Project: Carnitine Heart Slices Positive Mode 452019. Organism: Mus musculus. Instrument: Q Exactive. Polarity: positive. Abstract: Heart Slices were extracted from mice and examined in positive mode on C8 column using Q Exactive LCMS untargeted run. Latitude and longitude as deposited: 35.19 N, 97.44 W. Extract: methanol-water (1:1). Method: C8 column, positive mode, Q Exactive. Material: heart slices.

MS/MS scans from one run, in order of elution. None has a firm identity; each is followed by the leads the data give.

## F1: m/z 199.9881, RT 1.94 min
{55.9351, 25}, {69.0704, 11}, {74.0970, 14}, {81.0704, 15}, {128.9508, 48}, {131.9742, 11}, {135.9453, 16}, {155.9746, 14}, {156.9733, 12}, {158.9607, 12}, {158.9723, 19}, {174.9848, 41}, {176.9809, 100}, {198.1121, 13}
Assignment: Reads as inorganic or metal-containing ion.

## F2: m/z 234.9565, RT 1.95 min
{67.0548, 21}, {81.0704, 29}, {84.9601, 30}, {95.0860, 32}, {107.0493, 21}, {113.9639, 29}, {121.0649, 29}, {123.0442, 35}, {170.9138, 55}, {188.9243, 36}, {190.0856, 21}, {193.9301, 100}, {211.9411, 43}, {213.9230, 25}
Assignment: Likely iron adduct ion: FeC5H8N2O3Cl+. A better scan would help confirm this.

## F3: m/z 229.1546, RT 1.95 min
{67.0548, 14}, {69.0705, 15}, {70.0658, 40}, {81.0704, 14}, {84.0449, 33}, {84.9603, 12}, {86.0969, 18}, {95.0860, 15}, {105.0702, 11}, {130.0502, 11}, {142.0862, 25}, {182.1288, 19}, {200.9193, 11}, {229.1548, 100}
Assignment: Tentative composition C11H21N2O3+. A better scan would help confirm this.
Peak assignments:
  67.0548 = C5H7+ (loss of C6H14N2O3)
  69.0705 = C5H9+ (loss of C6H12N2O3)
  70.0658 = C4H8N+ (loss of C7H13NO3)
  81.0704 = C6H9+ (loss of C5H12N2O3)
  84.0449 = C4H6NO+ (loss of C7H15NO2)
  86.0969 = C5H12N+ (loss of C6H9NO3)
  95.0860 = C7H11+ (loss of C4H10N2O3)
  105.0702 = C8H9+ (loss of C3H12N2O3)
  130.0502 = C5H8NO3+ (loss of C6H13N)
  142.0862 = C7H12NO2+ (loss of C4H9NO)
  229.1548 = C11H21N2O3+ precursor

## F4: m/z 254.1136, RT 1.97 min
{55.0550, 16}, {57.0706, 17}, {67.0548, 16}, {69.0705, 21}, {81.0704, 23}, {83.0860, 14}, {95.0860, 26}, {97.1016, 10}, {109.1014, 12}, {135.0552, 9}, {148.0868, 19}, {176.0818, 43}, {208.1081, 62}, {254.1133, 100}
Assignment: Mass differences fit CH2O2 to 208.1081. Tentative formulas, best first: C11H16N3O4+ 0.80. The first would be C11H15N3O4 as [M+H]+. Assuming C11H16N3O4+: fragment formulas: 208.1081 C10H14N3O2+, 176.0818 C9H10N3O+, 148.0868 C8H10N3+, 135.0552 C7H7N2O+, 109.1014 C8H13+, 97.1016 C7H13+, 95.0860 C7H11+, 83.0860 C6H11+, 81.0704 C6H9+, 69.0705 C5H9+, 67.0548 C5H7+, 57.0706 C4H9+, 55.0550 C4H7+. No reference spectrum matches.

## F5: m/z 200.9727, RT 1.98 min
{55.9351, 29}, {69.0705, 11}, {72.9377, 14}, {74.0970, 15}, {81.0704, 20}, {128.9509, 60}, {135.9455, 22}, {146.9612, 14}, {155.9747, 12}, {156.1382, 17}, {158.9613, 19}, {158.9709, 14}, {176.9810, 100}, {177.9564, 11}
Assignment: Reads as inorganic or metal-containing ion.

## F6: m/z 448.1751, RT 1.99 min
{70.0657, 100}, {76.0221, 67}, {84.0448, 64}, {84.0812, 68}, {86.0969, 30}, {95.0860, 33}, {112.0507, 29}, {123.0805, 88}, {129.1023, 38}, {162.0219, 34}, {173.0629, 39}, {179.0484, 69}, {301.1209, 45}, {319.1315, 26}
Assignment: Tentative composition C18H30N3O8S+.
Peak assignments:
  70.0657 = C4H8N+
  76.0221 = C2H6NS+
  84.0448 = C4H6NO+
  84.0812 = C5H10N+
  86.0969 = C5H12N+
  95.0860 = C7H11+
  112.0507 = C4H6N3O+
  123.0805 = C8H11O+
  129.1023 = C6H13N2O+
  162.0219 = C5H8NO3S+
  173.0629 = C8H13O2S+
  179.0484 = C5H11N2O3S+

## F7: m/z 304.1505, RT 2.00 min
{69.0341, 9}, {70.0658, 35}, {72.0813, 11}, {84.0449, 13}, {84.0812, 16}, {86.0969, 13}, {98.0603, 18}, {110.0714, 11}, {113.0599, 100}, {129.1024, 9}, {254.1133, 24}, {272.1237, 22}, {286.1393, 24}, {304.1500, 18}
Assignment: Tentative formulas, best first: C12H22N3O6+ 0.79. The first would be C12H21N3O6 as [M+H]+. Assuming C12H22N3O6+: assigned ions: 286.1393 C12H20N3O5+, 272.1237 C11H18N3O5+, 254.1133 C11H16N3O4+, 129.1024 C6H13N2O+, 113.0599 C6H9O2+, 110.0714 C5H8N3+, 98.0603 C5H8NO+, 86.0969 C5H12N+, 84.0812 C5H10N+, 84.0449 C4H6NO+, 72.0813 C4H10N+, 70.0658 C4H8N+, 69.0341 C4H5O+. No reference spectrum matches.

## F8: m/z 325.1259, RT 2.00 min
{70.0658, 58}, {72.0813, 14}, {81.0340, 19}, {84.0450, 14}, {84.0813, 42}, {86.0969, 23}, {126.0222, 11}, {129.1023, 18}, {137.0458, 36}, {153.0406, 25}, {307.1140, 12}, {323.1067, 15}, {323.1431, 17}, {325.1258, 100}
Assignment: By mass alone: 86.0969 C5H12N+, 84.0813 C5H10N+, 84.0450 C4H6NO+, 81.0340 C5H5O+, 72.0813 C4H10N+, 70.0658 C4H8N+. No confident formula. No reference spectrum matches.
